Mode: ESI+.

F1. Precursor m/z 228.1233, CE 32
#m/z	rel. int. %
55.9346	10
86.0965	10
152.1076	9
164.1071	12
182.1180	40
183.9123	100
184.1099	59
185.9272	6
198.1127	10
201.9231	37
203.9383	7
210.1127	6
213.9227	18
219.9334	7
The ion is C11H18NO4+. This ion alone may not settle the call. The spectrum may be mixed. Elutes at 139 s.

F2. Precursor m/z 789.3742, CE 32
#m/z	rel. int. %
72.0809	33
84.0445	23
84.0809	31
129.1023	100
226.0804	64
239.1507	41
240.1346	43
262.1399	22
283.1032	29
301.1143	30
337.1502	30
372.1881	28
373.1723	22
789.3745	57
C31H53N10O14+; most likely C31H52N10O14 as [M+H]+. No structure assigned. Elutes at 140 s.
Chance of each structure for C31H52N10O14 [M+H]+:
CC(C)C(NC(=O)CNC(=O)C(CC(N)=O)NC(=O)C(N)CCC(=O)O)C(=O)NC(CCC(N)=O)C(=O)NC(CCCCN)C(=O)NC(CC(=O)O)C(=O)O (in silico), p=0.11
none of these, p=0.89
Peaks:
m/z 72.0809 C4H10N+
m/z 84.0445 C4H6NO+
m/z 84.0809 C5H10N+
m/z 129.1023 C6H13N2O+
m/z 239.1507 C11H19N4O2+
m/z 240.1346 C11H18N3O3+
m/z 262.1399 C10H20N3O5+
m/z 789.3745 C31H53N10O14+ (precursor)

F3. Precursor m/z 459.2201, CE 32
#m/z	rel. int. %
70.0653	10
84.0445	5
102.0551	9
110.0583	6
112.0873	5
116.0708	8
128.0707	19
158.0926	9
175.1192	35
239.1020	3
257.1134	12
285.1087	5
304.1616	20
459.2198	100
C18H31N6O8+; most likely C18H30N6O8 as [M+H]+. No structure assigned. Elutes at 144 s.
Peaks:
m/z 70.0653 C4H8N+
m/z 84.0445 C4H6NO+
m/z 102.0551 C4H8NO2+
m/z 110.0583 C4H6N4+•
m/z 112.0873 C5H10N3+
m/z 116.0708 C5H10NO2+
m/z 128.0707 C6H10NO2+
m/z 158.0926 C6H12N3O2+
m/z 175.1192 C6H15N4O2+
m/z 239.1020 C11H15N2O4+
m/z 257.1134 C11H17N2O5+
m/z 285.1087 C12H17N2O6+ (loss of C6H14N4O2)
m/z 304.1616 C11H22N5O5+ (loss of C7H9NO3)
m/z 459.2198 C18H31N6O8+ (precursor)

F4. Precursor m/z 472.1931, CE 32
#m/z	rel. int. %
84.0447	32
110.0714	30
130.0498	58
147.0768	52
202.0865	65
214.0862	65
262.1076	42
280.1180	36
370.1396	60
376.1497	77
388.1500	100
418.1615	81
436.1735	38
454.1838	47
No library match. Ranked ion formulas (unconfirmed): C20H30N3O10+, score 0.73. Top candidate: [M+H]+ of C20H29N3O10. Assuming C20H30N3O10+: main product ions: 454.1838 C20H28N3O9+, 436.1735 C20H26N3O8+, 418.1615 C20H24N3O7+, 388.1500 C19H22N3O6+, 376.1497 C18H22N3O6+, 370.1396 C19H20N3O5+, 280.1180 C14H18NO5+, 262.1076 C14H16NO4+, 214.0862 C13H12NO2+, 202.0865 C12H12NO2+, 147.0768 C5H11N2O3+, 130.0498 C5H8NO3+, 110.0714 C5H8N3+, 84.0447 C4H6NO+. Losses from the precursor: H2O to 454.1838, 2 H2O to 436.1735, 3 H2O to 418.1615. Elutes at 144 s.

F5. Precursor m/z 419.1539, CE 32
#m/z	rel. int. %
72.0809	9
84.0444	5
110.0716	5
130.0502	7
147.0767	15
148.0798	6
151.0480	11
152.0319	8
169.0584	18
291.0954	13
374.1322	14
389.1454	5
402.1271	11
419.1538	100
[M+Na]+ of C17H24N4O7; a weak lead is Ser-Tyr-Gln, NC(=O)CCC(NC(=O)C(Cc1ccc(O)cc1)NC(=O)C(N)CO)C(=O)O or something close to it. Elutes at 145 s.
Chance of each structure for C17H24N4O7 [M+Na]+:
Ser-Tyr-Gln, NC(=O)CCC(NC(=O)C(Cc1ccc(O)cc1)NC(=O)C(N)CO)C(=O)O, p=0.41
none of these, p=0.59
Peaks:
m/z 72.0809 C4H10N+
m/z 84.0444 C4H6NO+
m/z 110.0716 C5H8N3+
m/z 130.0502 C5H8NO3+
m/z 147.0767 C5H11N2O3+
m/z 151.0480 C5H8N2NaO2+
m/z 152.0319 C5H7NNaO3+
m/z 169.0584 C5H10N2NaO3+
m/z 291.0954 C12H16N2NaO5+ (loss of C5H8N2O2)
m/z 374.1322 C16H21N3NaO6+ (loss of CH3NO)
m/z 402.1271 C17H21N3NaO7+ (loss of NH3)
m/z 419.1538 C17H24N4NaO7+ (precursor)

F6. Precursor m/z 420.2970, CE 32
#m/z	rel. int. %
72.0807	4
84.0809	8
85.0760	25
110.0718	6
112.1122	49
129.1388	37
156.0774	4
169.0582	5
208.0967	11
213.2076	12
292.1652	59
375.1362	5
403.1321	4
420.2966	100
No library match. Ranked ion formulas (unconfirmed): C22H38N5O3+, score 0.52. Top candidate: [M+H]+ of C22H37N5O3. Assuming C22H38N5O3+: peaks explained: 292.1652 C15H22N3O3+, 213.2076 C11H25N4+, 208.0967 C11H14NO3+, 156.0774 C6H10N3O2+, 129.1388 C7H17N2+, 112.1122 C7H14N+, 110.0718 C5H8N3+, 85.0760 C4H9N2+, 84.0809 C5H10N+, 72.0807 C4H10N+. Elutes at 147 s.

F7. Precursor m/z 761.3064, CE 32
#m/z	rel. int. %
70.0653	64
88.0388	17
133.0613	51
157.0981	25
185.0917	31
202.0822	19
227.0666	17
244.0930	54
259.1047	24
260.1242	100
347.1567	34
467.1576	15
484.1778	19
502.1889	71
C28H45N10O15+; most likely C28H44N10O15 as [M+H]+. No structure assigned. Likely class: Polypeptides. Elutes at 147 s.
Chance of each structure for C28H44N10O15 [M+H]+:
NC(=O)CCC(NC(=O)C(N)CC(=O)O)C(=O)NCC(=O)NC(CC(N)=O)C(=O)NC(CO)C(=O)N1CCCC1C(=O)NC(CO)C(=O)NCC(=O)O (in silico), p=0.11
none of these, p=0.89
Peaks:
m/z 70.0653 C4H8N+
m/z 88.0388 C3H6NO2+
m/z 133.0613 C4H9N2O3+
m/z 157.0981 C7H13N2O2+
m/z 185.0917 C8H13N2O3+
m/z 202.0822 C7H12N3O4+
m/z 227.0666 C9H11N2O5+
m/z 244.0930 C9H14N3O5+
m/z 260.1242 C10H18N3O5+
m/z 467.1576 C11H27N6O14+

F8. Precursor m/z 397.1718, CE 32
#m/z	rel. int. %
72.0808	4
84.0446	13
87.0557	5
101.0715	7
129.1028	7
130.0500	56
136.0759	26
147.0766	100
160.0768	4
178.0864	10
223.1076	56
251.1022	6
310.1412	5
[M+H]+ of C17H24N4O7; probably Ser-Tyr-Gln, NC(=O)CCC(NC(=O)C(Cc1ccc(O)cc1)NC(=O)C(N)CO)C(=O)O or a near isomer. Elutes at 148 s.
Chance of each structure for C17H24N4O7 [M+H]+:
Ser-Tyr-Gln, NC(=O)CCC(NC(=O)C(Cc1ccc(O)cc1)NC(=O)C(N)CO)C(=O)O, p=0.71
none of these, p=0.29
Peaks:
m/z 72.0808 C4H10N+
m/z 84.0446 C4H6NO+
m/z 87.0557 C3H7N2O+
m/z 101.0715 C4H9N2O+
m/z 129.1028 C6H13N2O+
m/z 130.0500 C5H8NO3+
m/z 136.0759 C8H10NO+
m/z 147.0766 C5H11N2O3+
m/z 160.0768 C10H10NO+
m/z 178.0864 C10H12NO2+
m/z 223.1076 C11H15N2O3+ (loss of C6H10N2O4)
m/z 251.1022 C12H15N2O4+ (loss of C5H10N2O3)

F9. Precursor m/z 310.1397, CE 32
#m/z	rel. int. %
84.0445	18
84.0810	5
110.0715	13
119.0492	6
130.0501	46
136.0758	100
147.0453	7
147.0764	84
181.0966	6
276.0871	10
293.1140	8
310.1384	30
[M+H]+ of C14H19N3O5; probably tyrosylglutamine, NC(=O)CCC(NC(=O)C(N)Cc1ccc(O)cc1)C(=O)O or a near isomer. Elutes at 148 s.
Chance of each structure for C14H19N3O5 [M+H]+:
tyrosylglutamine, NC(=O)CCC(NC(=O)C(N)Cc1ccc(O)cc1)C(=O)O, p=0.77
none of these, p=0.23
Peaks:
m/z 84.0445 C4H6NO+
m/z 84.0810 C5H10N+
m/z 110.0715 C5H8N3+
m/z 119.0492 C8H7O+ (loss of C6H13N3O4)
m/z 130.0501 C5H8NO3+ (loss of C9H12N2O2)
m/z 136.0758 C8H10NO+ (loss of C6H10N2O4)
m/z 147.0764 C5H11N2O3+ (loss of C9H9NO2)
m/z 181.0966 C9H13N2O2+ (loss of C5H7NO3)
m/z 293.1140 C14H17N2O5+ (loss of NH3)
m/z 310.1384 C14H20N3O5+ (precursor)

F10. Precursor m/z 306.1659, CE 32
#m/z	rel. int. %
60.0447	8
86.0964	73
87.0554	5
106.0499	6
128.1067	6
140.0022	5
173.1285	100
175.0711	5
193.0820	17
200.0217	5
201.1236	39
C12H24N3O6+; most likely C12H23N3O6 as [M+H]+. No structure assigned. Likely class: Polypeptides. Elutes at 148 s.
Chance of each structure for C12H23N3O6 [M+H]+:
Ser-Leu-Ser, CC(C)CC(NC(=O)C(N)CO)C(=O)NC(CO)C(=O)O, p=0.16
Ser-Ile-Ser, CCC(C)C(NC(=O)C(N)CO)C(=O)NC(CO)C(=O)O, p=0.04
none of these, p=0.80
Peaks:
m/z 60.0447 C2H6NO+
m/z 86.0964 C5H12N+
m/z 87.0554 C3H7N2O+
m/z 106.0499 C3H8NO3+
m/z 128.1067 C7H14NO+ (loss of C5H10N2O5)
m/z 173.1285 C8H17N2O2+ (loss of C4H7NO4)
m/z 175.0711 C6H11N2O4+ (loss of C6H13NO2)
m/z 193.0820 C6H13N2O5+ (loss of C6H11NO)
m/z 201.1236 C9H17N2O3+ (loss of C3H7NO3)

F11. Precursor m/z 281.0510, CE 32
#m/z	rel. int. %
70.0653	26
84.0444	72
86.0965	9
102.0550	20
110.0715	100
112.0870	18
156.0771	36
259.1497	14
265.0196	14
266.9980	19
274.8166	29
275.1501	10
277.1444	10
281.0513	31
Likely siloxane background ion. This scan alone may not settle the call. The spectrum may be mixed. Elutes at 148 s.

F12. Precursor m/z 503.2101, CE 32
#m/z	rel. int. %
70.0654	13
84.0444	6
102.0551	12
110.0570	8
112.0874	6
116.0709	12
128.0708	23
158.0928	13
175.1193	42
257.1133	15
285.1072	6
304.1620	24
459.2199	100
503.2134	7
Ion formula probably C19H31N6O10+. Elutes at 149 s.
Peaks:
m/z 70.0654 C4H8N+
m/z 84.0444 C4H6NO+
m/z 102.0551 C4H8NO2+
m/z 112.0874 C5H10N3+
m/z 116.0709 C5H10NO2+
m/z 128.0708 C6H10NO2+
m/z 158.0928 C6H12N3O2+
m/z 175.1193 C6H15N4O2+
m/z 257.1133 C11H17N2O5+
m/z 304.1620 C11H22N5O5+ (loss of C8H9NO5)
m/z 459.2199 C18H31N6O8+ (loss of CO2)
m/z 503.2134 C19H31N6O10+ (precursor)

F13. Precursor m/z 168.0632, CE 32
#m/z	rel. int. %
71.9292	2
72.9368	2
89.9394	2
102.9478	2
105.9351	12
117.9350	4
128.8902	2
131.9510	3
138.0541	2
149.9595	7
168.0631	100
The ion is C6H11NNaO3+. This ion alone may not settle the call. Elutes at 152 s.

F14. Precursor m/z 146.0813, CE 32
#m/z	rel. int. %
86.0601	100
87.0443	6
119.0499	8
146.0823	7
Likely 4-acetamidobutanoate, CC(=O)NCCCC(=O)O (C6H11NO3, [M+H]+). Elutes at 152 s.
Chance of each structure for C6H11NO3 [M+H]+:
4-acetamidobutanoate, CC(=O)NCCCC(=O)O, p=0.75
none of these, p=0.25
Peaks:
m/z 86.0601 C4H8NO+ from *CCNC(C)=O
m/z 87.0443 C4H7O2+ from *CCCC(=O)O
m/z 146.0823 C6H12NO3+ (precursor)

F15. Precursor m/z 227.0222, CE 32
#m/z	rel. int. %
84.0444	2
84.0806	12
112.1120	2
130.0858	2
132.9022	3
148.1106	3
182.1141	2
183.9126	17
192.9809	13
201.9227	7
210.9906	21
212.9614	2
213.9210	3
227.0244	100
Likely metal adduct ion. The spectrum may be mixed. Elutes at 153 s.

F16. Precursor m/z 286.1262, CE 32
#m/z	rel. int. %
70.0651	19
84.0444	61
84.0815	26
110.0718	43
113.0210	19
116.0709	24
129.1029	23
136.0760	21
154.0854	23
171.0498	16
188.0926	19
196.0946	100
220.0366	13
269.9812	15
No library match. No confident formula. Fragments with one fitting formula: 136.0760 C8H10NO+, 129.1029 C6H13N2O+, 116.0709 C5H10NO2+, 84.0444 C4H6NO+, 70.0651 C4H8N+. Commonly read as 136.0760 (tyrosine immonium), 84.0444 (glutamate or glutamine fragment), 70.0651 (proline immonium), though other structures fit. Elutes at 153 s.

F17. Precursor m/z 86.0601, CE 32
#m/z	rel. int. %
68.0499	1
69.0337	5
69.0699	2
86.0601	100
C4H8NO+; most likely C4H7NO as [M+H]+. No structure assigned. Elutes at 153 s.
Chance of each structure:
2-Pyrrolidinone, OC1=NCCC1 as [M+H]+, p=0.27
gamma-Aminobutyric acid, NCCCC(=O)O as [M+H-H2O]+, p=0.03
none of these, p=0.70
Peaks:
m/z 68.0499 C4H6N+ (loss of H2O)
m/z 69.0337 C4H5O+ (loss of NH3)
m/z 86.0601 C4H8NO+ (precursor)

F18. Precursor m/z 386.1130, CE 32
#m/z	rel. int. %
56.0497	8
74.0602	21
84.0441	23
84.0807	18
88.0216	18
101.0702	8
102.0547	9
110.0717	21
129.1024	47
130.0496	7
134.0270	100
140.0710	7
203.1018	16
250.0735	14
Tentatively NC(CCSCC1OC(n2cnc3c(O)ncnc32)C(O)C1O)C(=O)O (C14H19N5O6S, [M+H]+). The spectrum may be mixed. Elutes at 154 s.
Chance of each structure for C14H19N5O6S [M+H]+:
NC(CCSCC1OC(n2cnc3c(O)ncnc32)C(O)C1O)C(=O)O, p=0.67
none of these, p=0.33
Peaks:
m/z 56.0497 C3H6N+
m/z 74.0602 C3H8NO+
m/z 84.0441 C4H6NO+
m/z 84.0807 C5H10N+
m/z 88.0216 C3H6NS+
m/z 101.0702 C4H9N2O+
m/z 102.0547 C4H8NO2+
m/z 110.0717 C5H8N3+
m/z 129.1024 C6H13N2O+
m/z 130.0496 C5H8NO3+
m/z 134.0270 C4H8NO2S+
m/z 140.0710 C7H10NO2+

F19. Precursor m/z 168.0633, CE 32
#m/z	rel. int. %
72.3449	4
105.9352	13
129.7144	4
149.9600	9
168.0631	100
Likely inorganic or metal-containing ion. This scan alone may not settle the call. Elutes at 156 s.

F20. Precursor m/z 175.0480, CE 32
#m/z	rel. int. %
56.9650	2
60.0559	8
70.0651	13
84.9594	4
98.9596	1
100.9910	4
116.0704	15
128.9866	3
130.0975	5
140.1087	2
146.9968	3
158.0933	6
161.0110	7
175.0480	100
The ion is C7H8N2NaO2+. This ion alone may not settle the call. Elutes at 156 s.

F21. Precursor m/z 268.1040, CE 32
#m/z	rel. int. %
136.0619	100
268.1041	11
Ion formula probably C10H14N5O4+. This scan alone may not settle the call. Elutes at 157 s.
Chance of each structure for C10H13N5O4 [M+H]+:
2-(hydroxymethyl)-5-(2-imino-1H-purin-9-yl)oxolane-3,4-diol, N=c1nc2c(c[nH]1)ncn2C1OC(CO)C(O)C1O, p=0.10
Adenosine, Nc1ncnc2c1ncn2C1OC(CO)C(O)C1O, p=0.05
2-(6-aminopurin-9-yl)-5-methoxyoxolane-3,4-diol, COC1OC(n2cnc3c(N)ncnc32)C(O)C1O, p=0.04
none of these, p=0.81
Peaks:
m/z 136.0619 C5H6N5+ (loss of C5H8O4)
m/z 268.1041 C10H14N5O4+ (precursor)

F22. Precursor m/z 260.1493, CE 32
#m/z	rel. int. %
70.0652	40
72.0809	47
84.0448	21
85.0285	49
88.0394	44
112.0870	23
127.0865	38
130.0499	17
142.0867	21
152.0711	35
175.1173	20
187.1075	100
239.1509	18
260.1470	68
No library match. No confident formula. Fragments with one fitting formula: 142.0867 C7H12NO2+, 130.0499 C5H8NO3+, 127.0865 C6H11N2O+, 112.0870 C5H10N3+, 88.0394 C3H6NO2+, 85.0285 C4H5O2+, 84.0448 C4H6NO+, 72.0809 C4H10N+, 70.0652 C4H8N+. Commonly read as 84.0448 (glutamate or glutamine fragment), 70.0652 (proline immonium), though other structures fit. The spectrum may be mixed. Elutes at 157 s.

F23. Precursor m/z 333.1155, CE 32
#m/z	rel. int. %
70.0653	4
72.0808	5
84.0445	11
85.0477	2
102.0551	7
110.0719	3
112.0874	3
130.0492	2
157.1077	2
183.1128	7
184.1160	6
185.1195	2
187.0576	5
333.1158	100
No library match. Ranked ion formulas (unconfirmed): C10H17N6O7+, score 0.24. Losses from the precursor: C6H10O4 to 187.0576. Fragments with one fitting formula: 112.0874 C5H10N3+, 102.0551 C4H8NO2+, 84.0445 C4H6NO+, 72.0808 C4H10N+, 70.0653 C4H8N+. Commonly read as 84.0445 (glutamate or glutamine fragment), 70.0653 (proline immonium), though other structures fit. Elutes at 158 s.

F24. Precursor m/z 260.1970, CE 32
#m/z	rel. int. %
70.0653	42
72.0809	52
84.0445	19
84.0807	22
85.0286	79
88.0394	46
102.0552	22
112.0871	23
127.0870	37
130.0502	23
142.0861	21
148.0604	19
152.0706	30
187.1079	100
C12H26N3O3+; most likely C12H25N3O3 as [M+H]+. No structure assigned. This scan alone may not settle the call. The spectrum may be mixed. Elutes at 158 s.
Peaks:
m/z 70.0653 C4H8N+ (loss of C8H18N2O3)
m/z 72.0809 C4H10N+ (loss of C8H16N2O3)
m/z 84.0445 C4H6NO+ (loss of C8H20N2O2)
m/z 84.0807 C5H10N+ (loss of C7H16N2O3)
m/z 85.0286 C4H5O2+ (loss of C8H21N3O)
m/z 88.0394 C3H6NO2+ (loss of C9H20N2O)
m/z 102.0552 C4H8NO2+ (loss of C8H18N2O)
m/z 112.0871 C5H10N3+ (loss of C7H16O3)
m/z 127.0870 C6H11N2O+ (loss of C6H15NO2)
m/z 130.0502 C5H8NO3+ (loss of C7H18N2)
m/z 142.0861 C7H12NO2+ (loss of C5H14N2O)
m/z 187.1079 C8H15N2O3+ (loss of C4H11N)

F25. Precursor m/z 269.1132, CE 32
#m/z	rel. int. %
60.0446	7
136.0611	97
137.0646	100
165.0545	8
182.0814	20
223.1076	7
The ion is C12H17N2O5+. The spectrum may be mixed. Elutes at 158 s.
Peaks:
m/z 60.0446 C2H6NO+
m/z 136.0611 C4H10NO4+ (loss of C8H7NO)
m/z 165.0545 C9H9O3+ (loss of C3H8N2O2)
m/z 182.0814 C9H12NO3+ (loss of C3H5NO2)
m/z 223.1076 C11H15N2O3+ (loss of CH2O2)

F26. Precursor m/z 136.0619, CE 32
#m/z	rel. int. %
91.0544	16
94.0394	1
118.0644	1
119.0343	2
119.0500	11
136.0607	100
The ion is C5H6N5+. Elutes at 159 s.

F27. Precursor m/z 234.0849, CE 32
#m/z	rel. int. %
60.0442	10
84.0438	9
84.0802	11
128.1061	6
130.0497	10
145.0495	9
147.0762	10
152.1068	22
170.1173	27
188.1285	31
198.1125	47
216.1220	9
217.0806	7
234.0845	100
The ion is C9H13N3NaO3+. This ion alone may not settle the call. Elutes at 159 s.

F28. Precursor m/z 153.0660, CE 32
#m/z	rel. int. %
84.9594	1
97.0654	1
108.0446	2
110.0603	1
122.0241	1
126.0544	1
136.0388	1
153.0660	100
Likely N1-Methyl-2-pyridone-5-carboxamide, Cn1cc(C(N)=O)ccc1=O (C7H8N2O2, [M+H]+). Elutes at 160 s.
Chance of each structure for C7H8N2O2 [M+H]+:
N1-Methyl-2-pyridone-5-carboxamide, Cn1cc(C(N)=O)ccc1=O, p=0.72
none of these, p=0.28
Peaks:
m/z 97.0654 C6H9O+ (loss of CN2O)
m/z 108.0446 C6H6NO+ (loss of CH3NO)
m/z 110.0603 C6H8NO+ (loss of HNCO)
m/z 122.0241 C6H4NO2+ (loss of CH5N)
m/z 126.0544 C6H8NO2+ (loss of HCN)
m/z 136.0388 C7H6NO2+ (loss of NH3)
m/z 153.0660 C7H9N2O2+ (precursor)

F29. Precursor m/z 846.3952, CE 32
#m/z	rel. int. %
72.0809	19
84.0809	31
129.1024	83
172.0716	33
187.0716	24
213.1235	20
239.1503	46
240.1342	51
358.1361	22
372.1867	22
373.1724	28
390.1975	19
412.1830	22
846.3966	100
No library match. No confident formula. Fragments with one fitting formula: 172.0716 C6H10N3O3+, 129.1024 C6H13N2O+, 84.0809 C5H10N+, 72.0809 C4H10N+. Commonly read as 84.0809 (lysine or pipecolate immonium), though other structures fit. Elutes at 160 s.

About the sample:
Organism: Homo sapiens
Mass spectrometer: Thermo Q Exactive HF-X Orbitrap
Clinical group: low semen quality
Birth outcome: Not-live birth
Material: seminal plasma
Run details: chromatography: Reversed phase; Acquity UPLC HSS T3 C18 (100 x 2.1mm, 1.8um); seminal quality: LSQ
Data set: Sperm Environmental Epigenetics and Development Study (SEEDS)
